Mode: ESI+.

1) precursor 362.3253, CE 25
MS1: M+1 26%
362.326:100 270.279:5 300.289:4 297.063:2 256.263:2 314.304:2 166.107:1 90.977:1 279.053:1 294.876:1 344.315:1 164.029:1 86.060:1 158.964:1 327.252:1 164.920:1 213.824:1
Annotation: Best ion formula, uncertain: C20H44NO4+. Estimated probability 0.60. It comes off at 84 s.
Annotated peaks: m/z 362.326 C20H44NO4+ (precursor); m/z 344.315 C20H42NO3+ loss of H2O; m/z 300.289 C18H38NO2+ loss of C2H6O2; m/z 270.279 C17H36NO+ loss of C3H8O3; m/z 256.263 C16H34NO+; m/z 166.107 C6H16NO4+; m/z 86.060 C4H8NO+
Chance of each structure: 3-[2,3-dihydroxypropyl(tetradecyl)amino]propane-1,2-diol, CCCCCCCCCCCCCCN(CC(O)CO)CC(O)CO as [M+H]+ 8%; CCCCCCCCCCCCCC[N+](CO)(CCO)CC(O)CO as [M]+ (in silico) 6%; CCCCCCCCCCCCCC[N+](CCO)(CCO)CC(O)O as [M]+ (in silico) 5%; other 81%

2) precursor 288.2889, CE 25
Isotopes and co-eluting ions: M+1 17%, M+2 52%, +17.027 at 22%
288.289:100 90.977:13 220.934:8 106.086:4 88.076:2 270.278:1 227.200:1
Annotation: Best ion formula, uncertain: C17H38NO2+. It comes off at 80 s.

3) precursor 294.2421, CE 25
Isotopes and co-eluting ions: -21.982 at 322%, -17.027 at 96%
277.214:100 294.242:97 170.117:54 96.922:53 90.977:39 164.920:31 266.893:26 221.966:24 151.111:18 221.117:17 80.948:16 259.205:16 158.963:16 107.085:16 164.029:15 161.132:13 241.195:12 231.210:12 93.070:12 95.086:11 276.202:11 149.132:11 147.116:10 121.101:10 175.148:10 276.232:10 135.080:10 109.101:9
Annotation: The ion is C18H32NO2+. A better scan would help confirm this. It comes off at 80 s.

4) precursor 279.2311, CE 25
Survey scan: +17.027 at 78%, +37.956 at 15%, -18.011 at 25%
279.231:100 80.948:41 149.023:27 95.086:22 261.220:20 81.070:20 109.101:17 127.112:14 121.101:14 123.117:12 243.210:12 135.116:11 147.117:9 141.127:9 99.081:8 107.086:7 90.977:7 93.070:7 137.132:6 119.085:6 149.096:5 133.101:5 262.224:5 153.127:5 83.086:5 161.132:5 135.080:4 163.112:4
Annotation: The ion is C18H31O2+. Likely class: Fatty Acyls. Possibly formed in the source. Estimated probability 1.00. It comes off at 79 s.
Annotated peaks: m/z 279.231 C18H31O2+ (precursor); m/z 243.210 C18H27+ loss of 2 H2O; m/z 163.112 C11H15O+; m/z 161.132 C12H17+; m/z 153.127 C10H17O+; m/z 149.096 C10H13O+; m/z 147.117 C11H15+; m/z 141.127 C9H17O+; m/z 137.132 C10H17+; m/z 135.116 C10H15+; m/z 135.080 C9H11O+; m/z 133.101 C10H13+; m/z 127.112 C8H15O+; m/z 123.117 C9H15+; m/z 121.101 C9H13+; m/z 119.085 C9H11+; m/z 109.101 C8H13+; m/z 107.086 C8H11+; m/z 99.081 C6H11O+; m/z 95.086 C7H11+; m/z 93.070 C7H9+; m/z 83.086 C6H11+; m/z 81.070 C6H9+

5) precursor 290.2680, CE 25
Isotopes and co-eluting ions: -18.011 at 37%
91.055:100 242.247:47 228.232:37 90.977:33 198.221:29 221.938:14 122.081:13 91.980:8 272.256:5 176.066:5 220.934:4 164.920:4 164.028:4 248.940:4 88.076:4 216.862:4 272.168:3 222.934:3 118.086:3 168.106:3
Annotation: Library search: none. Formula candidates: C16H36NO3+ 0.89. Under C16H36NO3+: assigned ions: 242.247 C15H32NO+, 228.232 C14H30NO+, 198.221 C13H28N+, 122.081 C4H12NO3+, 91.055 C7H7+. It comes off at 84 s.

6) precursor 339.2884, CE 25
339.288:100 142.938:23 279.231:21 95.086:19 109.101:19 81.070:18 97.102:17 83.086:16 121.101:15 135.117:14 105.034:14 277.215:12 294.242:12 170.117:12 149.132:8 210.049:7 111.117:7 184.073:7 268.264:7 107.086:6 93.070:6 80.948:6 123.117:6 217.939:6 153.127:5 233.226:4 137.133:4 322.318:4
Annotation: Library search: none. No confident formula. Fragments with one fitting formula: 153.127 C10H17O+, 137.133 C10H17+, 135.117 C10H15+, 123.117 C9H15+, 121.101 C9H13+, 111.117 C8H15+, 109.101 C8H13+, 107.086 C8H11+, 97.102 C7H13+, 95.086 C7H11+, 93.070 C7H9+, 83.086 C6H11+, 81.070 C6H9+. It comes off at 79 s.

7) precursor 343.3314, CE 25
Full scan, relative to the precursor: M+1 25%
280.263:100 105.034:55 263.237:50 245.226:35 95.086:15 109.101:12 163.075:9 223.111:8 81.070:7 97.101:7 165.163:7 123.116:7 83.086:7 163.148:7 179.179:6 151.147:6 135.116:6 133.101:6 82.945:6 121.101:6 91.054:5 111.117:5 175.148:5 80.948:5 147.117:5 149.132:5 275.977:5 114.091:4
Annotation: Best ion formula, uncertain: C20H43N2O2+. This ion alone may not settle the call. It comes off at 77 s.

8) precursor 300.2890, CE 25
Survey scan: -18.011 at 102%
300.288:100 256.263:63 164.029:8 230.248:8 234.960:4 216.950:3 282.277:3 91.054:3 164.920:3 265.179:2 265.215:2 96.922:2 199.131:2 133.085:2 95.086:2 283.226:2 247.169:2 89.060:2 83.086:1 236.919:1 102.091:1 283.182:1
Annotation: Best ion formula, uncertain: C18H38NO2+. Estimated probability 0.70. It comes off at 77 s.
Annotated peaks: m/z 300.288 C18H38NO2+ (precursor); m/z 256.263 C16H34NO+ loss of C2H4O; m/z 230.248 C14H32NO+ loss of C4H6O; m/z 91.054 C7H7+

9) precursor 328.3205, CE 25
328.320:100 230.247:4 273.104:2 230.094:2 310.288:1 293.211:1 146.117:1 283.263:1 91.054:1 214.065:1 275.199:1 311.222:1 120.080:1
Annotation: The ion is C20H42NO2+. It comes off at 85 s.

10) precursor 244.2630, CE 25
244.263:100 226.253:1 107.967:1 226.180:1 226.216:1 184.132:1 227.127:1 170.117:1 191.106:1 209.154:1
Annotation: Best ion formula, uncertain: C15H34NO+. It comes off at 81 s.

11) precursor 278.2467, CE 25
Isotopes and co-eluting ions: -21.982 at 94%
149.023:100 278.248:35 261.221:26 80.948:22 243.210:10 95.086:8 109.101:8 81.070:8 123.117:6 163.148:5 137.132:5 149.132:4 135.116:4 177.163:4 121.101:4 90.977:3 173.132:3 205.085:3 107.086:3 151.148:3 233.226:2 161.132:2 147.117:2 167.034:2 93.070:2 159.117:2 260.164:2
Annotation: Best ion formula, uncertain: C18H32NO+. Much of the strong signal is not assigned to this ion. It comes off at 82 s.

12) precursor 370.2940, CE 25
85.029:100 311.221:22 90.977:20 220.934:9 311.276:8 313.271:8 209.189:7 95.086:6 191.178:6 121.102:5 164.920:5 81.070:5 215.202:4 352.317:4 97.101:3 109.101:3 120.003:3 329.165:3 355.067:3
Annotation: Tentatively the lipid CAR 14:1 (C21H40NO4, [M]+). A better scan would help confirm this. Estimated probability 0.54. It comes off at 79 s.
Annotated peaks: m/z 311.221 C18H31O4+ loss of C3H9N; m/z 121.102 C9H13+; m/z 95.086 C7H11+; m/z 85.029 C4H5O2+; m/z 81.070 C6H9+

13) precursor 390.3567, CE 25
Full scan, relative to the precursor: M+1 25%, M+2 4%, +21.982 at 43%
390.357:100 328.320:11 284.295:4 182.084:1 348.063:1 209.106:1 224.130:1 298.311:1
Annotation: Tentatively CCCCCCCCCCCCCCN(CCOCCO)CCOCCO or a related isomer (C22H47NO4, [M+H]+). Estimated probability 0.57. It comes off at 86 s.
Annotated peaks: m/z 390.357 C22H48NO4+ (precursor); m/z 328.320 C20H42NO2+ loss of C2H6O2; m/z 298.311 C19H40NO+ loss of C3H8O3; m/z 284.295 C18H38NO+
Chance of each structure for C22H47NO4 [M+H]+: CCCCCCCCCCCCCCN(CCOCCO)CCOCCO 57%; other 43%

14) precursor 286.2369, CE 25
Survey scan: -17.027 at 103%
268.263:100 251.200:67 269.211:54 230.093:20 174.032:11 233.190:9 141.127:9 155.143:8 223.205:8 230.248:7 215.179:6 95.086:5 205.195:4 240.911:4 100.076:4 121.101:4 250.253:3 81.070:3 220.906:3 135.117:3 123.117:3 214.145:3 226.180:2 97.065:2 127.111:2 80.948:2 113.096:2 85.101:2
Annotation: Best ion formula, uncertain: C16H32NO3+. It comes off at 81 s.

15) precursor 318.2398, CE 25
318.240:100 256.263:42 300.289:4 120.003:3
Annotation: The ion is C18H33NNaO2+. This ion alone may not settle the call. The spectrum may be mixed. It comes off at 80 s.

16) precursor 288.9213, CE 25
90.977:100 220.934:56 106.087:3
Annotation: Likely inorganic or metal-containing ion. A better scan would help confirm this. Estimated probability 0.78. It comes off at 80 s.

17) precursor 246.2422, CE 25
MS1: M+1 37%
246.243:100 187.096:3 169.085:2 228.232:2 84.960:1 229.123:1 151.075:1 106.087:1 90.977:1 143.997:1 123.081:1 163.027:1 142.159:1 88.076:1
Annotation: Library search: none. No confident formula. Mass differences fit H2O to 228.232. Fragments with one fitting formula: 142.159 C9H20N+, 106.087 C4H12NO2+, 88.076 C4H10NO+. It comes off at 80 s.

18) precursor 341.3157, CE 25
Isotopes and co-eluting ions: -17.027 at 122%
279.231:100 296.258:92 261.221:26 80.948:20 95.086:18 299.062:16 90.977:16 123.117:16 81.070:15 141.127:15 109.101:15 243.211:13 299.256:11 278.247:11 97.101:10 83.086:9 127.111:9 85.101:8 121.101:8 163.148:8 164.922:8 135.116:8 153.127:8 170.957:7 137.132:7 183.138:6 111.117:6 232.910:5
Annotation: Best ion formula, uncertain: C20H41N2O2+. This ion alone may not settle the call. It comes off at 81 s.

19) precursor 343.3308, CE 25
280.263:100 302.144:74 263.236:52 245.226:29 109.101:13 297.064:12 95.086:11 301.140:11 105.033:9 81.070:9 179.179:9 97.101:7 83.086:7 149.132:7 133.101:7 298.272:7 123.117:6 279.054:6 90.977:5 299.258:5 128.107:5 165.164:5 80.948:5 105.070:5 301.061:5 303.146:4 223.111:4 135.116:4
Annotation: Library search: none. No confident formula. Fragments with one fitting formula: 133.101 C10H13+, 123.117 C9H15+, 109.101 C8H13+, 97.101 C7H13+, 95.086 C7H11+, 83.086 C6H11+, 81.070 C6H9+. It comes off at 84 s.

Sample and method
Species: Homo sapiens
MS platform: ABI Sciex 6600 TripleTOF
Genotype: wild type
Strain: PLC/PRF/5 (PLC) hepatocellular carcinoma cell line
Material: Cultured cells
Sample metadata: chromatography: HILIC; ACQUITY UPLC BEH Amide (100 x 2.1mm,1.7um)
Data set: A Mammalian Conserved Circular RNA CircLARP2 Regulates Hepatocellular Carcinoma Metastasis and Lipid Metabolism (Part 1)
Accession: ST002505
